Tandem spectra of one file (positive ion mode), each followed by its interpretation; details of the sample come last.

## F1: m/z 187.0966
80.9450	11
85.0285	100	C4H5O2+
116.9668	13
130.9818	5
131.9540	6
144.9613	4
144.9972	10
154.9837	6
159.9844	10
172.9918	38
187.0934	10
Call: Best ion formula, uncertain: C9H15O4+. (p = 0.65) The spectrum may be mixed. Observed at 5.0 min. Energy setting: 32.

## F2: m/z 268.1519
58.0651	24	C3H8N+
72.0443	31	C3H6NO+
81.0702	20	C6H9+
84.0451	17	C4H6NO+
84.0809	60	C5H10N+
98.0965	30	C6H12N+
110.0973	17	C7H12N+
112.1122	59	C7H14N+
115.1236	13
128.1131	61
129.1388	26
167.1560	10
209.0784	100	C9H14NaO4+
259.2101	11
Call: C12H23NNaO4+; most likely C12H23NO4 as [M+Na]+. No structure assigned. This scan alone may not settle the call. (p = 0.90) The spectrum may be mixed. Observed at 5.0 min. Energy setting: 32.

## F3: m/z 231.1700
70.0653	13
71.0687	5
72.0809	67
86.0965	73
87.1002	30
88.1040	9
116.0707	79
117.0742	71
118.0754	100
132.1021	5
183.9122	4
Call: By mass alone: 116.0707 C5H10NO2+, 86.0965 C5H12N+, 72.0809 C4H10N+, 70.0653 C4H8N+. Formula: undetermined. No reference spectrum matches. The spectrum may be mixed. Observed at 5.0 min. Energy setting: 32.

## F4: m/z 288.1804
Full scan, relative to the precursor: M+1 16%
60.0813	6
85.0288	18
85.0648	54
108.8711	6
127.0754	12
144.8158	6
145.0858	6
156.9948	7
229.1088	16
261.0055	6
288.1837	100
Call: Candidate ion formulas, none certain: C14H26NO5+ 0.76. If right, neutral C14H25NO5, [M+H]+. Assuming C14H26NO5+: peaks explained: 145.0858 C7H13O3+, 127.0754 C7H11O2+, 85.0648 C5H9O+, 85.0288 C4H5O2+, 60.0813 C3H10N+. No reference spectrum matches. Observed at 5.0 min. Energy setting: 32.

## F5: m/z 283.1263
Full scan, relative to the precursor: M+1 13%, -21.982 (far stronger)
152.0321	60	C5H7NNaO3+
153.0164	3	C5H6NaO4+
154.0838	45	C6H13NNaO2+
170.0423	14	C5H9NNaO4+
238.1047	8	C10H17NNaO4+
247.1037	6
265.1163	25	C11H18N2NaO4+
268.9216	3
268.9816	4
283.1262	100	precursor
Call: Tentatively gamma-Glutamylleucine, CC(C)CC(NC(=O)CCC(N)C(=O)O)C(=O)O or a related isomer (C11H20N2O5, [M+Na]+). (p = 0.54). Observed at 5.0 min. Energy setting: 32.
Structure candidates for C11H20N2O5 [M+Na]+, most likely first: gamma-Glutamylleucine, CC(C)CC(NC(=O)CCC(N)C(=O)O)C(=O)O 0.15; gamma-Glu-Ile, CCC(C)C(NC(=O)CCC(N)C(=O)O)C(=O)O 0.05; not listed 0.80

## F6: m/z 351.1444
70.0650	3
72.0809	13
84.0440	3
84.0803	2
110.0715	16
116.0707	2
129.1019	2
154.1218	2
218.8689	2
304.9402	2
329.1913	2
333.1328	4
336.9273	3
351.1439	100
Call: By mass alone: 116.0707 C5H10NO2+, 110.0715 C5H8N3+, 84.0803 C5H10N+, 84.0440 C4H6NO+, 72.0809 C4H10N+, 70.0650 C4H8N+. Candidate ion formulas, none certain: C19H19N4O3+ 0.13. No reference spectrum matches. Observed at 5.0 min. Energy setting: 32.

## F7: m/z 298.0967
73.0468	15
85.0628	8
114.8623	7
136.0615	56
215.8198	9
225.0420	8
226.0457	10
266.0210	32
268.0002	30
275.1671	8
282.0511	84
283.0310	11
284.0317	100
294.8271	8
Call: Ion formula C11H16N5O3S+; adduct and structure open. Much of the strong signal is not assigned to this ion. Observed at 5.0 min. Energy setting: 32.

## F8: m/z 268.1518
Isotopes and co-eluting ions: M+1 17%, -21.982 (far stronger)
70.0653	10	C4H8N+
84.0445	7	C4H6NO+
84.0808	6	C5H10N+
90.0424	5
107.0490	7	C7H7O+
112.1129	6	C7H14N+
129.1397	6
141.1022	22
169.0975	20
209.0787	100	C9H14NaO4+
217.9456	6
230.0622	10
250.1041	6
259.2121	5
Call: C12H23NNaO4+; most likely C12H23NO4 as [M+Na]+. No structure assigned. This scan alone may not settle the call. (p = 0.90). Observed at 5.1 min. Energy setting: 32.

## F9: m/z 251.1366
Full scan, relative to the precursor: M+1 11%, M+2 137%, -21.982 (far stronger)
138.0526	29	C5H9NNaO2+
154.0838	27	C6H13NNaO2+
167.0850	1
174.9564	2
188.9695	9
192.9644	2
202.9854	2
206.9800	15
218.9801	7
220.9953	2
236.9929	10
251.1370	100	precursor
Call: C11H20N2NaO3+; most likely C11H20N2O3 as [M+Na]+. No structure assigned. This scan alone may not settle the call. (p = 0.91). Observed at 5.1 min. Energy setting: 32.

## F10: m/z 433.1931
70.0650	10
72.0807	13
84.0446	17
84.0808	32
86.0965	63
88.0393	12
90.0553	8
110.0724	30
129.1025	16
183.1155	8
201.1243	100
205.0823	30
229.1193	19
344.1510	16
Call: By mass alone: 129.1025 C6H13N2O+, 90.0553 C3H8NO2+, 88.0393 C3H6NO2+, 86.0965 C5H12N+, 84.0808 C5H10N+, 84.0446 C4H6NO+, 72.0807 C4H10N+, 70.0650 C4H8N+. Formula: undetermined. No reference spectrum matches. The spectrum may be mixed. Observed at 5.2 min. Energy setting: 32.

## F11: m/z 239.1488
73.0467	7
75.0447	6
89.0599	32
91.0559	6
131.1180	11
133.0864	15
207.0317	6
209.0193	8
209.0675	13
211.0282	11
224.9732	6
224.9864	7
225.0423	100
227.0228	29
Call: Likely siloxane background ion. (p = 0.95) The spectrum may be mixed. Observed at 5.2 min. Energy setting: 32.

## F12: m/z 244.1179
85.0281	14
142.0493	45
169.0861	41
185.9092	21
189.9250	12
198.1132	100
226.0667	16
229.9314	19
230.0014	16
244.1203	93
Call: Losses from the precursor: CH2O2 to 198.1132, C2H5NO2 to 169.0861. By mass alone: 85.0281 C4H5O2+. Formula: undetermined. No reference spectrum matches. The spectrum may be mixed. Observed at 5.3 min. Energy setting: 32.

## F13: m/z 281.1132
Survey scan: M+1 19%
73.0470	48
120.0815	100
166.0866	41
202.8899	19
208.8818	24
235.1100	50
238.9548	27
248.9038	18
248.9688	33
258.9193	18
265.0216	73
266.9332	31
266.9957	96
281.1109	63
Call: Tentatively Asp-Phe, NC(CC(=O)O)C(=O)NC(Cc1ccccc1)C(=O)O or a related isomer (C13H16N2O5, [M+H]+). Observed at 5.4 min. Energy setting: 32.

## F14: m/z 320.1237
84.0446	15	C4H6NO+
84.0806	23	C5H10N+
110.0711	33	C5H8N3+
130.0655	18	C9H8N+
143.0459	16	C5H7N2O3+
146.0601	12	C9H8NO+
188.0703	100	C11H10NO2+
205.0970	31	C11H13N2O2+
274.1169	22
285.0857	19
290.1820	32
296.6759	23
302.1113	12
320.1191	39
Call: Tentatively aspartyltryptophan, NC(CC(=O)O)C(=O)NC(Cc1c[nH]c2ccccc12)C(=O)O or a related isomer (C15H17N3O5, [M+H]+). (p = 0.52) The spectrum may be mixed. Observed at 5.5 min. Energy setting: 32.
Structure candidates for C15H17N3O5 [M+H]+, most likely first: aspartyltryptophan, NC(CC(=O)O)C(=O)NC(Cc1c[nH]c2ccccc12)C(=O)O 0.41; not listed 0.59

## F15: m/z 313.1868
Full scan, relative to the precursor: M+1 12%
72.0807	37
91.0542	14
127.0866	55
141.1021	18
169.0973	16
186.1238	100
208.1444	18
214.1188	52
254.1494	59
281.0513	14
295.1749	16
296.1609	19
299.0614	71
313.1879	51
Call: Losses from the precursor: NH3 to 296.1609. By mass alone: 169.0973 C8H13N2O2+, 141.1021 C7H13N2O+, 127.0866 C6H11N2O+, 91.0542 C7H7+, 72.0807 C4H10N+. Formula: undetermined. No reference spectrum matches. Observed at 5.6 min. Energy setting: 32.

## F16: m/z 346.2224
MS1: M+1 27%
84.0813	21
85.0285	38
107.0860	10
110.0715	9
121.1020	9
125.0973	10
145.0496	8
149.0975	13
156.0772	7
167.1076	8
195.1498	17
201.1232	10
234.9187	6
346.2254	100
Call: By mass alone: 156.0772 C6H10N3O2+, 145.0496 C6H9O4+, 110.0715 C5H8N3+, 107.0860 C8H11+, 85.0285 C4H5O2+, 84.0813 C5H10N+. Formula: undetermined. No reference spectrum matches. Observed at 5.6 min. Energy setting: 32.

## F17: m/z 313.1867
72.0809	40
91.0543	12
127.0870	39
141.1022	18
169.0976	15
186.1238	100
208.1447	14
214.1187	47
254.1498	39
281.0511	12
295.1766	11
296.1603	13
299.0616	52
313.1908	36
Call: By mass alone: 169.0976 C8H13N2O2+, 141.1022 C7H13N2O+, 127.0870 C6H11N2O+, 91.0543 C7H7+, 72.0809 C4H10N+. Formula: undetermined. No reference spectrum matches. The spectrum may be mixed. Observed at 5.6 min. Energy setting: 32.

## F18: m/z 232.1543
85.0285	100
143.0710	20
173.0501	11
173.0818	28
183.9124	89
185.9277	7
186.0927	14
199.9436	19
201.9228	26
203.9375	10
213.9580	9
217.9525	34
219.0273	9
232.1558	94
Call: Best ion formula, uncertain: C11H22NO4+. The call may need more than this one scan. Observed at 5.7 min. Energy setting: 32.

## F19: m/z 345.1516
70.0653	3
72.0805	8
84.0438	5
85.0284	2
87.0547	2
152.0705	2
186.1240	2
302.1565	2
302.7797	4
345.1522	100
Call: By mass alone: 152.0705 C8H10NO2+, 87.0547 C3H7N2O+, 85.0284 C4H5O2+, 72.0805 C4H10N+, 70.0653 C4H8N+. Formula: undetermined. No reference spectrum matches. The spectrum may be mixed. Observed at 5.7 min. Energy setting: 32.

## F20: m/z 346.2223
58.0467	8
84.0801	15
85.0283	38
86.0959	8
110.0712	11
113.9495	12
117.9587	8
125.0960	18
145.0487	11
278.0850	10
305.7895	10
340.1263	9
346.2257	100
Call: By mass alone: 125.0960 C8H13O+, 110.0712 C5H8N3+, 86.0959 C5H12N+, 85.0283 C4H5O2+. Formula: undetermined. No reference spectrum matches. Observed at 5.7 min. Energy setting: 32.

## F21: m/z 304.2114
85.0288	94	C4H5O2+
218.8673	38
220.8827	20
227.1279	29	C12H19O4+
257.9720	16
274.1253	16
304.2118	100	precursor
Call: Ion formula C15H30NO5+; adduct and structure open. This scan alone may not settle the call. (p = 0.98) The spectrum may be mixed. Observed at 5.8 min. Energy setting: 32.

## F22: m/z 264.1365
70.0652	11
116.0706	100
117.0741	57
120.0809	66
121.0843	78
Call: By mass alone: 120.0809 C8H10N+, 116.0706 C5H10NO2+, 70.0652 C4H8N+. Formula: undetermined. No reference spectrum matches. The spectrum may be mixed. Observed at 5.8 min. Energy setting: 32.

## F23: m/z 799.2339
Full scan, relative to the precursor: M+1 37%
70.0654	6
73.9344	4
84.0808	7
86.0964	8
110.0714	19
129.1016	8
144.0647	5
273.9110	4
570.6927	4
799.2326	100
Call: By mass alone: 110.0714 C5H8N3+, 86.0964 C5H12N+, 84.0808 C5H10N+, 70.0654 C4H8N+. Formula: undetermined. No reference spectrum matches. Observed at 5.8 min. Energy setting: 32.

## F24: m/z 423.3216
70.0284	13	C3H4NO+
70.0653	80	C4H8N+
72.0808	29	C4H10N+
84.0445	25	C4H6NO+
84.0810	19	C5H10N+
86.0964	66	C5H12N+
110.0712	57
120.0810	21	C8H10N+
129.1019	20	C6H13N2O+
186.1234	28
229.1552	15	C11H21N2O3+
334.2411	13
352.2467	29
423.3206	100	precursor
Call: Ion formula C24H43N2O4+; adduct and structure open. This scan alone may not settle the call. (p = 0.91). Observed at 5.9 min. Energy setting: 32.

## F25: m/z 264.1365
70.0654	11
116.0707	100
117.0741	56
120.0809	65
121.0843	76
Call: By mass alone: 120.0809 C8H10N+, 116.0707 C5H10NO2+, 70.0654 C4H8N+. Formula: undetermined. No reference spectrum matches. The spectrum may be mixed. Observed at 5.9 min. Energy setting: 32.

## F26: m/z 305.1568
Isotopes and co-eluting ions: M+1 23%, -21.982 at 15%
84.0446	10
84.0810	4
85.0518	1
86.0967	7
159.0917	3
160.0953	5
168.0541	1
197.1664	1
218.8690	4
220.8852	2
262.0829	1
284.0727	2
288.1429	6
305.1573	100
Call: By mass alone: 86.0967 C5H12N+, 84.0810 C5H10N+, 84.0446 C4H6NO+. Formula: undetermined. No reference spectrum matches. Observed at 5.9 min. Energy setting: 32.

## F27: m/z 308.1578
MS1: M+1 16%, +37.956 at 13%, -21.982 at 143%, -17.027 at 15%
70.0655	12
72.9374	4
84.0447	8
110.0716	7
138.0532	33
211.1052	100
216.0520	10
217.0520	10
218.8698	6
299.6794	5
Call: By mass alone: 110.0716 C5H8N3+, 84.0447 C4H6NO+, 70.0655 C4H8N+. Candidate ion formulas, none certain: C13H23N3NaO4+ 0.42. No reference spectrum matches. Observed at 6.0 min. Energy setting: 32.

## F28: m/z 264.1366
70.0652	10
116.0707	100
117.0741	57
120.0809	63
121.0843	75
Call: By mass alone: 120.0809 C8H10N+, 116.0707 C5H10NO2+, 70.0652 C4H8N+. Formula: undetermined. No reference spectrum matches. The spectrum may be mixed. Observed at 6.0 min. Energy setting: 32.

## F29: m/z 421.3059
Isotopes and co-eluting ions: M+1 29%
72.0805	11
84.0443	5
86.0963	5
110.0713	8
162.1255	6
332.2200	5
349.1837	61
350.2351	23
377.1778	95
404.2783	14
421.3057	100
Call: Best ion formula, uncertain: C24H41N2O4+. This scan alone may not settle the call. Observed at 6.0 min. Energy setting: 32.

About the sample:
MS platform: Thermo Q Exactive HF-X Orbitrap
Run type: pooled QC
Sample metadata: material: Seminal plasma; chromatography: Reversed phase; Acquity UPLC HSS T3 C18 (100 x 2.1mm, 1.8um)
Title: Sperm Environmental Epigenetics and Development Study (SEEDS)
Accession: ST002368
